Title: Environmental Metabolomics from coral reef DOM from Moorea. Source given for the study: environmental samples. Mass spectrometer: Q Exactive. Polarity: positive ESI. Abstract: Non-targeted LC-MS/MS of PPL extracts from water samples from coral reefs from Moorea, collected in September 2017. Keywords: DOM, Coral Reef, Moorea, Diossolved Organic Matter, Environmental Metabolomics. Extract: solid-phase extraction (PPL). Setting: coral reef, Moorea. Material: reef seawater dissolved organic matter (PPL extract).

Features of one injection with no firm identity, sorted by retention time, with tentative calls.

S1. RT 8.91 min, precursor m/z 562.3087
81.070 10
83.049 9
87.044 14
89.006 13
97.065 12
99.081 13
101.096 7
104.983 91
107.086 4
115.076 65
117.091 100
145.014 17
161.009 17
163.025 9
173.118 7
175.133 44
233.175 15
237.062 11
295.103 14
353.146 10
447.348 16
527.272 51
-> Tentative composition C24H52NO9S2+. Estimated probability 0.68.
Peak assignments: 527.272 C24H47O8S2+ loss of H2O + NH3; 233.175 C12H25O4+; 175.133 C9H19O3+; 173.118 C9H17O3+; 163.025 C6H11OS2+; 161.009 C6H9OS2+; 117.091 C6H13O2+; 115.076 C6H11O2+; 107.086 C8H11+; 101.096 C6H13O+; 99.081 C6H11O+; 97.065 C6H9O+; 89.006 C3H5OS+; 87.044 C4H7O2+; 83.049 C5H7O+; 81.070 C6H9+

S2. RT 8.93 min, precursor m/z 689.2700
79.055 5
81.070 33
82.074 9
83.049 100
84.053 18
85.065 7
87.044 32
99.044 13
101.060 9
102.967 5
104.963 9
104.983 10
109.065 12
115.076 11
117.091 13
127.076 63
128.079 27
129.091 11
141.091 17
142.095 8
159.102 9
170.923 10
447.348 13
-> Small ions: 159.102 C8H15O3+, 141.091 C8H13O2+, 129.091 C7H13O2+, 127.076 C7H11O2+, 117.091 C6H13O2+, 115.076 C6H11O2+, 109.065 C7H9O+, 101.060 C5H9O2+, 99.044 C5H7O2+, 87.044 C4H7O2+, 85.065 C5H9O+, 83.049 C5H7O+, 81.070 C6H9+.

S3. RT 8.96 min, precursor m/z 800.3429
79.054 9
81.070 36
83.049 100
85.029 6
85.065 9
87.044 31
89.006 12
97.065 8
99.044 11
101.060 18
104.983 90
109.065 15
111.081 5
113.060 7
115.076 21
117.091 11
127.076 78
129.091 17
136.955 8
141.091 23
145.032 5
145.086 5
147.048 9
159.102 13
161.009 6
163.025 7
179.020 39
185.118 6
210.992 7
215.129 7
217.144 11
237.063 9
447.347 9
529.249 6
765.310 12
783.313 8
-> Small ions: 159.102 C8H15O3+, 145.086 C7H13O3+, 141.091 C8H13O2+, 129.091 C7H13O2+, 127.076 C7H11O2+, 117.091 C6H13O2+, 115.076 C6H11O2+, 113.060 C6H9O2+, 111.081 C7H11O+, 109.065 C7H9O+, 101.060 C5H9O2+, 99.044 C5H7O2+, 97.065 C6H9O+, 87.044 C4H7O2+, 85.065 C5H9O+, 85.029 C4H5O2+, 83.049 C5H7O+, 81.070 C6H9+, 79.054 C6H7+.

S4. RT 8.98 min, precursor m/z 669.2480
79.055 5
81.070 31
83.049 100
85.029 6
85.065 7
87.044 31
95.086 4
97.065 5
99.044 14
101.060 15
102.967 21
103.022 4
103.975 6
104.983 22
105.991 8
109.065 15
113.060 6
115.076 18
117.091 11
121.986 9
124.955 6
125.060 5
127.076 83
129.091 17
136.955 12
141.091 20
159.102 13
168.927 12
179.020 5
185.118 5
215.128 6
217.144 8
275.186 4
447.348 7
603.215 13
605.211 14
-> Small ions: 159.102 C8H15O3+, 141.091 C8H13O2+, 129.091 C7H13O2+, 127.076 C7H11O2+, 125.060 C7H9O2+, 117.091 C6H13O2+, 115.076 C6H11O2+, 113.060 C6H9O2+, 109.065 C7H9O+, 101.060 C5H9O2+, 99.044 C5H7O2+, 97.065 C6H9O+, 87.044 C4H7O2+, 85.065 C5H9O+, 85.029 C4H5O2+, 83.049 C5H7O+, 81.070 C6H9+, 79.055 C6H7+.

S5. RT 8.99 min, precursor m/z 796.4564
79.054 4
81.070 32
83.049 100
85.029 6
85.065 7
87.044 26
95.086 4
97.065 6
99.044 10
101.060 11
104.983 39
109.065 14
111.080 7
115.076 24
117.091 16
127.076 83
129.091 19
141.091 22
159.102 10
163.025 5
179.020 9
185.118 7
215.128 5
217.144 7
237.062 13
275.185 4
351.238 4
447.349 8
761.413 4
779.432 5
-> Small ions: 159.102 C8H15O3+, 141.091 C8H13O2+, 129.091 C7H13O2+, 127.076 C7H11O2+, 117.091 C6H13O2+, 115.076 C6H11O2+, 111.080 C7H11O+, 109.065 C7H9O+, 101.060 C5H9O2+, 99.044 C5H7O2+, 97.065 C6H9O+, 87.044 C4H7O2+, 85.065 C5H9O+, 85.029 C4H5O2+, 83.049 C5H7O+, 81.070 C6H9+.

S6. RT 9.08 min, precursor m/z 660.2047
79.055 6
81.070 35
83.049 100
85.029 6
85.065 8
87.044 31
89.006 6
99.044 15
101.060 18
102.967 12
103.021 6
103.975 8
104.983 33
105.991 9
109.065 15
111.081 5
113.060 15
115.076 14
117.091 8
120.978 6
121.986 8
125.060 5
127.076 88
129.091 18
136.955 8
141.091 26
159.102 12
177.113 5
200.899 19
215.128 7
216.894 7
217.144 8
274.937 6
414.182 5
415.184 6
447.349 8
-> Small ions: 159.102 C8H15O3+, 141.091 C8H13O2+, 129.091 C7H13O2+, 127.076 C7H11O2+, 125.060 C7H9O2+, 117.091 C6H13O2+, 115.076 C6H11O2+, 113.060 C6H9O2+, 111.081 C7H11O+, 109.065 C7H9O+, 101.060 C5H9O2+, 99.044 C5H7O2+, 87.044 C4H7O2+, 85.065 C5H9O+, 85.029 C4H5O2+, 83.049 C5H7O+, 81.070 C6H9+, 79.055 C6H7+.

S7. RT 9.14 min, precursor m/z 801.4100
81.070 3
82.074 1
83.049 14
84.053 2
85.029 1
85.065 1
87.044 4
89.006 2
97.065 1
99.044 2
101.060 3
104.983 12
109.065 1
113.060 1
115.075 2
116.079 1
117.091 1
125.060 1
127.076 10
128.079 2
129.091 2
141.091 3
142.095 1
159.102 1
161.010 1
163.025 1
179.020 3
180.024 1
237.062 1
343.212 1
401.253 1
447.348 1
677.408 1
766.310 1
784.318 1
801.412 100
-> Small ions: 159.102 C8H15O3+, 141.091 C8H13O2+, 129.091 C7H13O2+, 127.076 C7H11O2+, 125.060 C7H9O2+, 117.091 C6H13O2+, 115.075 C6H11O2+, 113.060 C6H9O2+, 109.065 C7H9O+, 101.060 C5H9O2+, 99.044 C5H7O2+, 97.065 C6H9O+, 87.044 C4H7O2+, 85.065 C5H9O+, 85.029 C4H5O2+, 83.049 C5H7O+, 81.070 C6H9+.

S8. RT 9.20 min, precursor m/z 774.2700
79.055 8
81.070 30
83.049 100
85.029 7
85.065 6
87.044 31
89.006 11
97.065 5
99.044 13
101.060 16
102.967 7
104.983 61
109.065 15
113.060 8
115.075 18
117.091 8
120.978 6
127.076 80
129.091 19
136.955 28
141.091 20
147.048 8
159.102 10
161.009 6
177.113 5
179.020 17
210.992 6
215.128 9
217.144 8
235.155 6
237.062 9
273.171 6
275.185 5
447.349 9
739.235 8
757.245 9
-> Small ions: 159.102 C8H15O3+, 141.091 C8H13O2+, 129.091 C7H13O2+, 127.076 C7H11O2+, 117.091 C6H13O2+, 115.075 C6H11O2+, 113.060 C6H9O2+, 109.065 C7H9O+, 101.060 C5H9O2+, 99.044 C5H7O2+, 97.065 C6H9O+, 87.044 C4H7O2+, 85.065 C5H9O+, 85.029 C4H5O2+, 83.049 C5H7O+, 81.070 C6H9+, 79.055 C6H7+.

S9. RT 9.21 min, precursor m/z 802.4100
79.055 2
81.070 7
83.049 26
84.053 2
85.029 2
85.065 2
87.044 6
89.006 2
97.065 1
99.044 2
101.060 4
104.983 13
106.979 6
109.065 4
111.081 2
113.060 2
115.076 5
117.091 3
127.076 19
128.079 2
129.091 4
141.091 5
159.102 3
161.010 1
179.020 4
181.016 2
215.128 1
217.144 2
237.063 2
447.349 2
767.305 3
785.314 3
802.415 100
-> Small ions: 159.102 C8H15O3+, 141.091 C8H13O2+, 129.091 C7H13O2+, 127.076 C7H11O2+, 117.091 C6H13O2+, 115.076 C6H11O2+, 113.060 C6H9O2+, 111.081 C7H11O+, 109.065 C7H9O+, 101.060 C5H9O2+, 99.044 C5H7O2+, 97.065 C6H9O+, 87.044 C4H7O2+, 85.065 C5H9O+, 85.029 C4H5O2+, 83.049 C5H7O+, 81.070 C6H9+, 79.055 C6H7+.

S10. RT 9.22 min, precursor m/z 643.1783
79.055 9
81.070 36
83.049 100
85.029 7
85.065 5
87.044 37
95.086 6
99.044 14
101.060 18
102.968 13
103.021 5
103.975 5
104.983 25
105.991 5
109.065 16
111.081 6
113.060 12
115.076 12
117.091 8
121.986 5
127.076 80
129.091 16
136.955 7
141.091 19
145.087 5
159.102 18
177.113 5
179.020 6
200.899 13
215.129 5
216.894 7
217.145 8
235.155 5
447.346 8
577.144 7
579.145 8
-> Small ions: 159.102 C8H15O3+, 141.091 C8H13O2+, 129.091 C7H13O2+, 127.076 C7H11O2+, 117.091 C6H13O2+, 115.076 C6H11O2+, 113.060 C6H9O2+, 111.081 C7H11O+, 109.065 C7H9O+, 101.060 C5H9O2+, 99.044 C5H7O2+, 95.086 C7H11+, 87.044 C4H7O2+, 85.029 C4H5O2+, 83.049 C5H7O+, 81.070 C6H9+, 79.055 C6H7+. Tentative formulas, best first: C30H31N2O14+ (score 0.18, explains 80%).

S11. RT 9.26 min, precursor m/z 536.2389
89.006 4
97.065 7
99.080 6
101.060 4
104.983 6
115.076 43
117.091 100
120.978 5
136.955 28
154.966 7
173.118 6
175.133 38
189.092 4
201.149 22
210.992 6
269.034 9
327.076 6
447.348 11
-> Small ions: 173.118 C9H17O3+, 117.091 C6H13O2+, 115.076 C6H11O2+, 99.080 C6H11O+, 97.065 C6H9O+. Tentative formulas, best first: C20H44NO11P2+ (score 0.11, explains 82%).

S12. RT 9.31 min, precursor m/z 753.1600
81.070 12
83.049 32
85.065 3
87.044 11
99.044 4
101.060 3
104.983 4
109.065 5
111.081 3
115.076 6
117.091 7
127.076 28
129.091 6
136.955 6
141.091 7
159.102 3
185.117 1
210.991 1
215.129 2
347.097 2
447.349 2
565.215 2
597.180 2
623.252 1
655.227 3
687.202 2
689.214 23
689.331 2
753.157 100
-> Small ions: 159.102 C8H15O3+, 141.091 C8H13O2+, 129.091 C7H13O2+, 127.076 C7H11O2+, 117.091 C6H13O2+, 115.076 C6H11O2+, 111.081 C7H11O+, 109.065 C7H9O+, 101.060 C5H9O2+, 99.044 C5H7O2+, 87.044 C4H7O2+, 85.065 C5H9O+, 83.049 C5H7O+, 81.070 C6H9+. Tentative formulas, best first: C26H41O21S2+ (score 0.10, explains 92%).

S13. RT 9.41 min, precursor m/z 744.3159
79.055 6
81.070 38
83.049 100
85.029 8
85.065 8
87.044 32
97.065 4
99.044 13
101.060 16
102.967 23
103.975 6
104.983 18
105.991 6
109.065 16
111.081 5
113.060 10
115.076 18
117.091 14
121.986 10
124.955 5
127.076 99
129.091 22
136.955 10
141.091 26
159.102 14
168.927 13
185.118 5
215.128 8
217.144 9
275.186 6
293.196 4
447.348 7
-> Small ions: 159.102 C8H15O3+, 141.091 C8H13O2+, 129.091 C7H13O2+, 127.076 C7H11O2+, 117.091 C6H13O2+, 115.076 C6H11O2+, 113.060 C6H9O2+, 111.081 C7H11O+, 109.065 C7H9O+, 101.060 C5H9O2+, 99.044 C5H7O2+, 87.044 C4H7O2+, 85.065 C5H9O+, 85.029 C4H5O2+, 83.049 C5H7O+, 81.070 C6H9+, 79.055 C6H7+.

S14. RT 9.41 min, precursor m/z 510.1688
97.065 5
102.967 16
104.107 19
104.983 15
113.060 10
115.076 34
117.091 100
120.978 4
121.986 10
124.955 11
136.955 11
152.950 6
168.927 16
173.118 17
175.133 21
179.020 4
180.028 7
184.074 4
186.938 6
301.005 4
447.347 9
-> Small ions: 173.118 C9H17O3+, 117.091 C6H13O2+, 115.076 C6H11O2+, 113.060 C6H9O2+, 104.107 C5H14NO+. Often a marker: 104.107 (choline); isomers are possible.

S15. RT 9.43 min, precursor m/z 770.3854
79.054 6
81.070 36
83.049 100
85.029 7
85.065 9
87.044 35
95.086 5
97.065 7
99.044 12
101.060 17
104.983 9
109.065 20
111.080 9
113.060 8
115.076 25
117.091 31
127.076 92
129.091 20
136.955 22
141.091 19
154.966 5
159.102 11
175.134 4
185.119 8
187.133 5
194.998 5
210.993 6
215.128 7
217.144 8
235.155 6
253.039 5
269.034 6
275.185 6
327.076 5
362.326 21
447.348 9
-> Small ions: 159.102 C8H15O3+, 141.091 C8H13O2+, 129.091 C7H13O2+, 127.076 C7H11O2+, 117.091 C6H13O2+, 115.076 C6H11O2+, 113.060 C6H9O2+, 111.080 C7H11O+, 109.065 C7H9O+, 101.060 C5H9O2+, 99.044 C5H7O2+, 97.065 C6H9O+, 95.086 C7H11+, 87.044 C4H7O2+, 85.065 C5H9O+, 85.029 C4H5O2+, 83.049 C5H7O+, 81.070 C6H9+, 79.054 C6H7+.
